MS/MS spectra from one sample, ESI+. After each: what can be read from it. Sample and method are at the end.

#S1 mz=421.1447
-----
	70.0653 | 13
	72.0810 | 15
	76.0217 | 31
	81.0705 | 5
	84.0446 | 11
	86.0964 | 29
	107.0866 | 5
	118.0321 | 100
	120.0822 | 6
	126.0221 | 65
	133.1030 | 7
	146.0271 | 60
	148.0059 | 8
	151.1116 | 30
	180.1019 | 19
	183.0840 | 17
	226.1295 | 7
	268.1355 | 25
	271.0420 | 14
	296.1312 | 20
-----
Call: Low-mass fragments fit 107.0866 C8H11+, 86.0964 C5H12N+, 84.0446 C4H6NO+, 81.0705 C6H9+, 72.0810 C4H10N+, 70.0653 C4H8N+. Often a marker: 86.0964 (leucine or isoleucine immonium); isomers are possible. Retention time: 177 s.

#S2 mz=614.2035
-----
	70.0654 | 15 "C4H8N+"
	72.0811 | 9 "C4H10N+"
	86.0965 | 17 "C5H12N+"
	126.0223 | 5 "C2H8NO3S+"
	148.0040 | 100
	180.1020 | 9 "C10H14NO2+"
	213.1235 | 14
	228.1048 | 9 "C11H18NO2S+"
	373.2127 | 5
	391.2243 | 13
	409.2346 | 18 "C24H34NaO4+"
	410.2411 | 6 "C18H36NO9+"
	462.2667 | 4
	516.2393 | 8 "C26H39NNaO6S+"
	534.2507 | 19 "C26H41NNaO7S+"
	535.2650 | 4
-----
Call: Likely formula C26H41NO10S2 ([M+Na]+, ion C26H41NNaO10S2+). This ion alone may not settle the call. Retention time: 180 s.

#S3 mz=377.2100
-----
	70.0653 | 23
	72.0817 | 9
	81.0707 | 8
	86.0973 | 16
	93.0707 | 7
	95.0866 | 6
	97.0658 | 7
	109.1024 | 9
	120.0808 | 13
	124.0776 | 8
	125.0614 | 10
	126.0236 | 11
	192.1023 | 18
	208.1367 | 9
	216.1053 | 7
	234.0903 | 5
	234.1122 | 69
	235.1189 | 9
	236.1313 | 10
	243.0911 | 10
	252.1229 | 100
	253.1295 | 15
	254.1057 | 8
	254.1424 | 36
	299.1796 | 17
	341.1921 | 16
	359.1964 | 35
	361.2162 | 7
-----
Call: Low-mass fragments fit 120.0808 C8H10N+, 97.0658 C6H9O+, 95.0866 C7H11+, 93.0707 C7H9+, 86.0973 C5H12N+, 81.0707 C6H9+, 72.0817 C4H10N+, 70.0653 C4H8N+. Often a marker: 86.0973 (leucine or isoleucine immonium), 70.0653 (proline immonium); isomers are possible. Retention time: 186 s.

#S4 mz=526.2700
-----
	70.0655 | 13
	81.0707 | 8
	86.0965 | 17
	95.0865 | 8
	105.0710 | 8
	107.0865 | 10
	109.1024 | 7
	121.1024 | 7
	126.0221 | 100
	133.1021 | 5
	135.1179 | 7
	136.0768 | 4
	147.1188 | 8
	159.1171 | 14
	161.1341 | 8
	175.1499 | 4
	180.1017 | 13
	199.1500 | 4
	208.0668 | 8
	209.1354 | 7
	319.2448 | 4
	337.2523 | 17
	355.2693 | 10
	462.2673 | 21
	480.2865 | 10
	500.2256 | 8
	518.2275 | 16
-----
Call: Low-mass fragments fit 159.1171 C12H15+, 135.1179 C10H15+, 121.1024 C9H13+, 107.0865 C8H11+, 105.0710 C8H9+, 95.0865 C7H11+, 86.0965 C5H12N+, 81.0707 C6H9+, 70.0655 C4H8N+. Often a marker: 86.0965 (leucine or isoleucine immonium); isomers are possible. Retention time: 195 s.

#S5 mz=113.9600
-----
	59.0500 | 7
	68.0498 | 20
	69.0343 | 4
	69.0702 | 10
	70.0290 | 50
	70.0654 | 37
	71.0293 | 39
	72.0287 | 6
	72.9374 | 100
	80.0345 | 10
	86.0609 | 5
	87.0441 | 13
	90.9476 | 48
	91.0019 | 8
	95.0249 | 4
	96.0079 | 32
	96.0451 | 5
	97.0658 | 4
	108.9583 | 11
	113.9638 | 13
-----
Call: Unassigned. Retention time: 207 s.

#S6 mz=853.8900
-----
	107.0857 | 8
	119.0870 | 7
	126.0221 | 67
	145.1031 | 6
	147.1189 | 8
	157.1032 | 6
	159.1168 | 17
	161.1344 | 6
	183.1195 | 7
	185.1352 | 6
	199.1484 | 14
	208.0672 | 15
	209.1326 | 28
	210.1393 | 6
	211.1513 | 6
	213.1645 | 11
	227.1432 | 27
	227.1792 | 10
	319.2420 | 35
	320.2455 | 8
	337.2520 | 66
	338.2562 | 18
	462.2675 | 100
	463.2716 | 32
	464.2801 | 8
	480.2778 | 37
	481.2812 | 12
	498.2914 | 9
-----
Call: Low-mass fragments fit 159.1168 C12H15+, 107.0857 C8H11+. Retention time: 214 s.

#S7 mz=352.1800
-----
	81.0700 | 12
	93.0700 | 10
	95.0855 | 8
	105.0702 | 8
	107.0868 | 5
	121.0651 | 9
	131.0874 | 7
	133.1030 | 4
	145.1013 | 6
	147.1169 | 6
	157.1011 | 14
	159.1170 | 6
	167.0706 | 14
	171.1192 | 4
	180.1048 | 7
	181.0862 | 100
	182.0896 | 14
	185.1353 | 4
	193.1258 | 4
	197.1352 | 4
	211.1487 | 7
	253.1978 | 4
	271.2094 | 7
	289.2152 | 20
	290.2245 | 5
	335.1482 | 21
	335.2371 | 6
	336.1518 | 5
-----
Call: Low-mass fragments fit 159.1170 C12H15+, 157.1011 C12H13+, 147.1169 C11H15+, 145.1013 C11H13+, 105.0702 C8H9+, 95.0855 C7H11+, 93.0700 C7H9+, 81.0700 C6H9+. Retention time: 227 s.

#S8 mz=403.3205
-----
	81.0701 | 17 "C6H9+"
	93.0699 | 14 "C7H9+"
	95.0856 | 28 "C7H11+"
	105.0700 | 12 "C8H9+"
	107.0856 | 18 "C8H11+"
	109.1015 | 14 "C8H13+"
	119.0856 | 17 "C9H11+"
	121.1013 | 14 "C9H13+"
	133.1013 | 13 "C10H13+"
	135.1169 | 12 "C10H15+"
	145.1013 | 21 "C11H13+"
	147.1172 | 16 "C11H15+"
	159.1168 | 24 "C12H15+"
	185.1353 | 12
	199.1488 | 14 "C15H19+"
	213.1645 | 14 "C16H21+"
	241.1952 | 11 "C18H25+"
	243.1385 | 14
	253.1941 | 12
	305.2254 | 26 "C23H29+"
	323.2365 | 35 "C23H31O+"
	333.2208 | 27
	351.2319 | 100
	369.2422 | 79
	385.3101 | 61 "C26H41O2+"
	386.3137 | 20
	387.2531 | 60
	403.3221 | 15 "C26H43O3+ (precursor)"
-----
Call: The ion is C26H43O3+. Class: Steroids and steroid derivatives. Retention time: 228 s.

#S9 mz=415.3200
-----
	81.0700 | 54 "C6H9+"
	93.0700 | 24 "C7H9+"
	95.0856 | 41 "C7H11+"
	99.0806 | 21 "C6H11O+"
	107.0855 | 36 "C8H11+"
	109.1012 | 65 "C8H13+"
	119.0858 | 24 "C9H11+"
	121.1013 | 24 "C9H13+"
	131.0873 | 22
	133.1015 | 31 "C10H13+"
	145.1013 | 51 "C11H13+"
	147.1170 | 37 "C11H15+"
	157.1013 | 25 "C12H13+"
	159.1169 | 46 "C12H15+"
	161.1324 | 23 "C12H17+"
	173.1330 | 29 "C13H17+"
	199.1488 | 29 "C15H19+"
	213.1671 | 32
	227.1829 | 23
	253.1948 | 45 "C19H25+"
	255.2112 | 29 "C19H27+"
	271.2056 | 26 "C19H27O+"
	379.2986 | 26 "C27H39O+"
	381.3150 | 85
	397.3102 | 79 "C27H41O2+"
	398.3206 | 24 "C27H42O2+•"
	399.3266 | 100
	415.3212 | 82 "C27H43O3+ (precursor)"
-----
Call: The ion is C27H43O3+. Class: Steroids and steroid derivatives. Retention time: 233 s.

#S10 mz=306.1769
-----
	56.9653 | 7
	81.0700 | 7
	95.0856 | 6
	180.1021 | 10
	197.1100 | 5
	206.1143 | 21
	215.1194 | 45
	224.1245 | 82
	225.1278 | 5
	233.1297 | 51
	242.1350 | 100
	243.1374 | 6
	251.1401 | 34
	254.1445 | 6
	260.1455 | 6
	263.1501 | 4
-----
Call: Low-mass fragments fit 95.0856 C7H11+, 81.0700 C6H9+. Retention time: 239 s.

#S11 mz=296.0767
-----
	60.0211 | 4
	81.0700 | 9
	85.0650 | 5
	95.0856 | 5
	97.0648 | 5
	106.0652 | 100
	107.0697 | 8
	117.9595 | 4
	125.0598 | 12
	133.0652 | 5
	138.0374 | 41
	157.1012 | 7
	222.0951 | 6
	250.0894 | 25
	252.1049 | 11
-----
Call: Low-mass fragments fit 106.0652 C7H8N+, 95.0856 C7H11+, 81.0700 C6H9+. Ranked ion formulas (unconfirmed): C14H18NO2S2+, score 0.20. Retention time: 251 s.

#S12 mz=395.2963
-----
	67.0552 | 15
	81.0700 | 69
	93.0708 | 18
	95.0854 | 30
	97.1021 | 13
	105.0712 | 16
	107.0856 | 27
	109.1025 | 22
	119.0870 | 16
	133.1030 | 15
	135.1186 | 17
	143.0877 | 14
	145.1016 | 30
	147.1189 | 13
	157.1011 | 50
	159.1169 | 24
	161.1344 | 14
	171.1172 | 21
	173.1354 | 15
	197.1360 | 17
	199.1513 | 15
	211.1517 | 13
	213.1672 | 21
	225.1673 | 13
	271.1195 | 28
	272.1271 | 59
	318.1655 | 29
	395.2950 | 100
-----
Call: Ion formula probably C27H39O2+. This scan alone may not settle the call. Retention time: 277 s.

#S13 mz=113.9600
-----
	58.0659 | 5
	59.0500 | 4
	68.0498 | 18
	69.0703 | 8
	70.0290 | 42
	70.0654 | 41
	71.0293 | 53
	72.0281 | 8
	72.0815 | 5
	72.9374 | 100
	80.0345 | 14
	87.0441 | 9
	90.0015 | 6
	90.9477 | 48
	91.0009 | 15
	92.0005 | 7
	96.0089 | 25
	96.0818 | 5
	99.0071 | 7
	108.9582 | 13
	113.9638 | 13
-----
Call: Unknown. Retention time: 290 s.

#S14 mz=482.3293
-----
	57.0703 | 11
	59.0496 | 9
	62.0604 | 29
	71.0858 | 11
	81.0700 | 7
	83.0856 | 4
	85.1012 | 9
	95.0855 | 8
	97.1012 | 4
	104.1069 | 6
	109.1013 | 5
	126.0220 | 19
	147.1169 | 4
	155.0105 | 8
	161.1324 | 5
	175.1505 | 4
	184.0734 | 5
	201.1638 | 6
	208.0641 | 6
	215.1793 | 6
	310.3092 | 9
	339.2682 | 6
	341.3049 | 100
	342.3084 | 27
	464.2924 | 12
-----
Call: Low-mass fragments fit 161.1324 C12H17+, 109.1013 C8H13+, 104.1069 C5H14NO+, 95.0855 C7H11+, 85.1012 C6H13+, 81.0700 C6H9+, 71.0858 C5H11+, 62.0604 C2H8NO+, 59.0496 C3H7O+, 57.0703 C4H9+. Retention time: 326 s.

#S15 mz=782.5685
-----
	57.0703 | 6 "C4H9+"
	67.0545 | 4 "C5H7+"
	69.0702 | 5 "C5H9+"
	71.0858 | 6 "C5H11+"
	81.0700 | 7 "C6H9+"
	83.0856 | 6 "C6H11+"
	85.1012 | 4 "C6H13+"
	86.0965 | 46 "C5H12N+"
	95.0855 | 8 "C7H11+"
	146.9819 | 100 "C2H5NaO4P+"
	184.0735 | 60
	577.5177 | 4
	599.5001 | 9
	600.5051 | 4
-----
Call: Likely formula C42H82NO8P ([M+Na]+, ion C42H82NNaO8P+). Retention time: 338 s.

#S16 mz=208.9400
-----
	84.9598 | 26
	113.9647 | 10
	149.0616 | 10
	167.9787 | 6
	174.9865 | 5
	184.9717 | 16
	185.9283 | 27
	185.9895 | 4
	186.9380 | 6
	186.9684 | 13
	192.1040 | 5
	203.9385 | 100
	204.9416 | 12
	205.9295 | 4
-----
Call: Likely inorganic or metal-containing ion. Retention time: 489 s.

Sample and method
Source: Mus musculus
Acquired on: Q Exactive
Study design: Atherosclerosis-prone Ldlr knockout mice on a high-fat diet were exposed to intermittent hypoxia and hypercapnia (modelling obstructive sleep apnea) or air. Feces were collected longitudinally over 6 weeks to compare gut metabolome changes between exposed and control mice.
This injection: material: feces; time: age 11 weeks; medium: high-fat diet; treatment: air (control); genotype: Ldlr knockout; method: RPLC positive mode Q Exactive; health: healthy
Dataset: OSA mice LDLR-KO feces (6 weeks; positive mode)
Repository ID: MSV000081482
